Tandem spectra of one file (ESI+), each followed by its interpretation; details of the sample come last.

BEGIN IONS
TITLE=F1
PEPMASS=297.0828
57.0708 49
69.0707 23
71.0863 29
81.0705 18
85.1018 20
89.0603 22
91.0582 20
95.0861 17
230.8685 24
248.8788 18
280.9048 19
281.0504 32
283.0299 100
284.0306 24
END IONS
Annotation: Low-mass fragments fit 95.0861 C7H11+, 89.0603 C4H9O2+, 85.1018 C6H13+, 81.0705 C6H9+, 71.0863 C5H11+, 69.0707 C5H9+. tR 377 s.

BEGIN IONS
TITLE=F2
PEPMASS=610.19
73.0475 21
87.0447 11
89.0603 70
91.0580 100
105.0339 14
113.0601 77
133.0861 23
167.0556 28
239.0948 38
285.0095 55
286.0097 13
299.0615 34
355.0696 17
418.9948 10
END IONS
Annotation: Low-mass fragments fit 113.0601 C6H9O2+, 89.0603 C4H9O2+, 87.0447 C4H7O2+. tR 380 s.

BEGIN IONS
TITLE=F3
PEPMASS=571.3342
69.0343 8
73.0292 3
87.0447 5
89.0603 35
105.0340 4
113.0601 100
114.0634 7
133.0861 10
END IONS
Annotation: Low-mass fragments fit 113.0601 C6H9O2+, 89.0603 C4H9O2+, 69.0343 C4H5O+. tR 381 s.

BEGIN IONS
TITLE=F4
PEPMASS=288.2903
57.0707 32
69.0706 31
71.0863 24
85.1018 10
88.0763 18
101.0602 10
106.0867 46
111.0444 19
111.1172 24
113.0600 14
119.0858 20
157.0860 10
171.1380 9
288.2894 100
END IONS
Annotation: Low-mass fragments fit 106.0867 C4H12NO2+, 88.0763 C4H10NO+, 85.1018 C6H13+, 71.0863 C5H11+, 69.0706 C5H9+, 57.0707 C4H9+. tR 376 s.

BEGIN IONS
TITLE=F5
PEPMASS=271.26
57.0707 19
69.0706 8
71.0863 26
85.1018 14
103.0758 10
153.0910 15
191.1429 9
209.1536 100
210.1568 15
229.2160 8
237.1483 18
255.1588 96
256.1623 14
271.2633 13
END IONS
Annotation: Low-mass fragments fit 71.0863 C5H11+, 69.0706 C5H9+, 57.0707 C4H9+. tR 379 s.

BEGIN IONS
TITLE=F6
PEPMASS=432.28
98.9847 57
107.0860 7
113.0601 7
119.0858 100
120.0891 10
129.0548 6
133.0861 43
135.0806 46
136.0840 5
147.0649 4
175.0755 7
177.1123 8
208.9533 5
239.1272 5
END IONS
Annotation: Low-mass fragments fit 129.0548 C6H9O3+, 119.0858 C9H11+, 113.0601 C6H9O2+, 107.0860 C8H11+. tR 380 s.

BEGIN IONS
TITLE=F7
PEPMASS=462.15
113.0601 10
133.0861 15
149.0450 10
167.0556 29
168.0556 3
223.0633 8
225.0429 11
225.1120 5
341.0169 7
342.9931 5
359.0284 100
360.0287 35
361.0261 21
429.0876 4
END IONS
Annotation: Likely siloxane background ion. tR 373 s.

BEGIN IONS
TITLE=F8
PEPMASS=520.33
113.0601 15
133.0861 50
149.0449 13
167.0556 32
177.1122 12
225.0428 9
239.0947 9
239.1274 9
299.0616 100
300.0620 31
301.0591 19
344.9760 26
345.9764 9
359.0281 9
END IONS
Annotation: Likely siloxane background ion. tR 381 s.

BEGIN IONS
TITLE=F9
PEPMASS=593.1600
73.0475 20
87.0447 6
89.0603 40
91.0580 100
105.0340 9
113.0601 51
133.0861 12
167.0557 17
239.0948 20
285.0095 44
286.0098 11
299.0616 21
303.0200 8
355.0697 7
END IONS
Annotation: Low-mass fragments fit 113.0601 C6H9O2+, 89.0603 C4H9O2+, 87.0447 C4H7O2+. tR 373 s.

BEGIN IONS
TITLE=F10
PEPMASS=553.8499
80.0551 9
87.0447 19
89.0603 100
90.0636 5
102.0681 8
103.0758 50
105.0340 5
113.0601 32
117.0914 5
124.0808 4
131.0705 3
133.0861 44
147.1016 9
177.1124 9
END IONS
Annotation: Low-mass fragments fit 113.0601 C6H9O2+, 103.0758 C5H11O2+, 89.0603 C4H9O2+, 87.0447 C4H7O2+. tR 373 s.

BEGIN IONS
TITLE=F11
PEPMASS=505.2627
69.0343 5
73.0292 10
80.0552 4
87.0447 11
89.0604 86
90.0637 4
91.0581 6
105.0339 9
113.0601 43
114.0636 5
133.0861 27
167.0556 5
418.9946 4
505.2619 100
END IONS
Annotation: Low-mass fragments fit 113.0601 C6H9O2+, 89.0604 C4H9O2+, 87.0447 C4H7O2+, 73.0292 C3H5O2+, 69.0343 C4H5O+. tR 371 s.

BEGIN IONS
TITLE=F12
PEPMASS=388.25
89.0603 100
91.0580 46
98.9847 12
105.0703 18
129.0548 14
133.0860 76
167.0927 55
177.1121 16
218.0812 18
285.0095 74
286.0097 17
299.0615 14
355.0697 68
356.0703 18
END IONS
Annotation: Likely magnesium adduct ion: MgC14H37N4O5Na+. tR 380 s.

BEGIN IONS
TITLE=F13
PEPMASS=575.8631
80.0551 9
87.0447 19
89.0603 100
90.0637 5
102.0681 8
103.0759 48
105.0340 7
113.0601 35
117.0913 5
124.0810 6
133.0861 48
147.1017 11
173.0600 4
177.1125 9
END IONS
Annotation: Low-mass fragments fit 113.0601 C6H9O2+, 103.0759 C5H11O2+, 89.0603 C4H9O2+, 87.0447 C4H7O2+. tR 378 s.

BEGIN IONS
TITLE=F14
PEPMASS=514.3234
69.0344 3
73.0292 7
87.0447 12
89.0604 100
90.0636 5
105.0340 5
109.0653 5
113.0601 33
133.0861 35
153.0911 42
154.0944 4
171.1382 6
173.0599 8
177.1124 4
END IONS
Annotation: Low-mass fragments fit 113.0601 C6H9O2+, 89.0604 C4H9O2+, 87.0447 C4H7O2+, 73.0292 C3H5O2+. tR 371 s.

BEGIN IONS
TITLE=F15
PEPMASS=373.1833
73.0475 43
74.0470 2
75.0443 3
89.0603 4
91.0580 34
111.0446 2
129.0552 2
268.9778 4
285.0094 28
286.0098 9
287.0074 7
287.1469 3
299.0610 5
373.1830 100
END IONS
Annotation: Likely siloxane background ion. tR 372 s.

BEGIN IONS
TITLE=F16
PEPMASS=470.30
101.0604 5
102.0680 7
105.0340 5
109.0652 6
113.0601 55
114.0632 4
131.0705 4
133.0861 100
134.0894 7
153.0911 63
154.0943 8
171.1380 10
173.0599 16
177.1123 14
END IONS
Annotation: Low-mass fragments fit 113.0601 C6H9O2+, 109.0652 C7H9O+, 101.0604 C5H9O2+. tR 373 s.

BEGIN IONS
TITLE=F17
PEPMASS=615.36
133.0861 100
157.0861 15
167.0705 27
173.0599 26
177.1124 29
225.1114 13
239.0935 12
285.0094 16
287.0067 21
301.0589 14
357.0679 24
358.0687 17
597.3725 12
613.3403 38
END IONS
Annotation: Unassigned. tR 375 s.

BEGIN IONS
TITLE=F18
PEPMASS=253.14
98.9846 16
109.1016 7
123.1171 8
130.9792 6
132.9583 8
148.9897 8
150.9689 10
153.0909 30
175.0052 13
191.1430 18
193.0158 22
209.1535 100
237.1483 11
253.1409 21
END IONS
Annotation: Low-mass fragments fit 123.1171 C9H15+, 109.1016 C8H13+. tR 379 s.

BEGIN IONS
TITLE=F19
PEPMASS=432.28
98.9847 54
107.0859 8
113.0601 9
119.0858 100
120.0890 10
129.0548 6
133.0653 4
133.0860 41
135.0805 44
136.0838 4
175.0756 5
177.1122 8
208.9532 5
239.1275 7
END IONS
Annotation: Low-mass fragments fit 129.0548 C6H9O3+, 119.0858 C9H11+, 113.0601 C6H9O2+, 107.0859 C8H11+. tR 368 s.

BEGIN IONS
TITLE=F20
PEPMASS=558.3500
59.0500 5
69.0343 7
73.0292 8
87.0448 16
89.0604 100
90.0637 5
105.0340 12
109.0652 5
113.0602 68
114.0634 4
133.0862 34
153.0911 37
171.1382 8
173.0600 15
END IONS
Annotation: Low-mass fragments fit 113.0602 C6H9O2+, 109.0652 C7H9O+, 89.0604 C4H9O2+, 87.0448 C4H7O2+, 73.0292 C3H5O2+, 69.0343 C4H5O+. tR 373 s.

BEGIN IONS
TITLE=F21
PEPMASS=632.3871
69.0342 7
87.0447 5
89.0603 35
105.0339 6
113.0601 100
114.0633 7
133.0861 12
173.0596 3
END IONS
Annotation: Low-mass fragments fit 113.0601 C6H9O2+, 89.0603 C4H9O2+, 87.0447 C4H7O2+, 69.0342 C4H5O+. tR 375 s.

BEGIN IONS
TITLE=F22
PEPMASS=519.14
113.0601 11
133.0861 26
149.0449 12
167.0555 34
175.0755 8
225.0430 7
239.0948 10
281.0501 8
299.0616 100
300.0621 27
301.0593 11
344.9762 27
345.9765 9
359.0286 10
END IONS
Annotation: Likely siloxane background ion. tR 368 s.

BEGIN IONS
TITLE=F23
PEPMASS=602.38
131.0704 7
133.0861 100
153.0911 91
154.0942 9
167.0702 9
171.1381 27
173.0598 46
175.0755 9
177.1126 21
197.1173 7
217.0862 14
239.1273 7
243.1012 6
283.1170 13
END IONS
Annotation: Low-mass fragments fit 131.0704 C6H11O3+. tR 376 s.

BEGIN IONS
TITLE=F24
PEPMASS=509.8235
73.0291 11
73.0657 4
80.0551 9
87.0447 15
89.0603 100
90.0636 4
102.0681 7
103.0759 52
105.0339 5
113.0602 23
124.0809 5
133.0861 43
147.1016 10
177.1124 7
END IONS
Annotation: Low-mass fragments fit 113.0602 C6H9O2+, 103.0759 C5H11O2+, 89.0603 C4H9O2+, 87.0447 C4H7O2+, 73.0291 C3H5O2+. tR 366 s.

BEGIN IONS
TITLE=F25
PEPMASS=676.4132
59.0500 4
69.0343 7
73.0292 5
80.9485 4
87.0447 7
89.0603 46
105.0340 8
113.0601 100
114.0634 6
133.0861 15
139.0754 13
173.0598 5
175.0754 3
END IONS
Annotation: Low-mass fragments fit 113.0601 C6H9O2+, 89.0603 C4H9O2+, 87.0447 C4H7O2+, 73.0292 C3H5O2+, 69.0343 C4H5O+. tR 374 s.

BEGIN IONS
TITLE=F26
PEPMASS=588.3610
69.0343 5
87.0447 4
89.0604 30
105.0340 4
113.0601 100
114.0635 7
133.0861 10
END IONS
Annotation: Low-mass fragments fit 113.0601 C6H9O2+, 89.0604 C4H9O2+, 69.0343 C4H5O+. tR 367 s.

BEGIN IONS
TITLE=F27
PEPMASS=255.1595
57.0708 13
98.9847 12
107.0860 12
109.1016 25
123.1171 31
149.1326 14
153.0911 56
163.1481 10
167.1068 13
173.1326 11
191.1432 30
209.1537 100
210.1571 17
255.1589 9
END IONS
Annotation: Low-mass fragments fit 149.1326 C11H17+, 123.1171 C9H15+, 109.1016 C8H13+, 107.0860 C8H11+. tR 367 s.

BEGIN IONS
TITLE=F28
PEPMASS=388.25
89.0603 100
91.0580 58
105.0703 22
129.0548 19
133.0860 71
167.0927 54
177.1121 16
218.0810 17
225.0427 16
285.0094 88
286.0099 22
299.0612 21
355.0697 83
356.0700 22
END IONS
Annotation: Likely magnesium adduct ion: MgC14H37N4O5Na+. tR 369 s.

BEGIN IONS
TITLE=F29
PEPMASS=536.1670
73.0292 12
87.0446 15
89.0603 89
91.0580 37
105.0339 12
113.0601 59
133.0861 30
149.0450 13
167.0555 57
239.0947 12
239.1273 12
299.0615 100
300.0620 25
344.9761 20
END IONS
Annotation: Low-mass fragments fit 149.0450 C5H9O5+, 113.0601 C6H9O2+, 89.0603 C4H9O2+, 87.0446 C4H7O2+, 73.0292 C3H5O2+. tR 382 s.

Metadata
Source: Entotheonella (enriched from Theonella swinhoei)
MS platform: Q Exactive
Preparation in this study: Whole sponge extracts and extracts of Entotheonella-enriched cell fractions from differential centrifugation; UPLC-MS/MS or nanoLC-MS/MS on a Q Exactive.
Data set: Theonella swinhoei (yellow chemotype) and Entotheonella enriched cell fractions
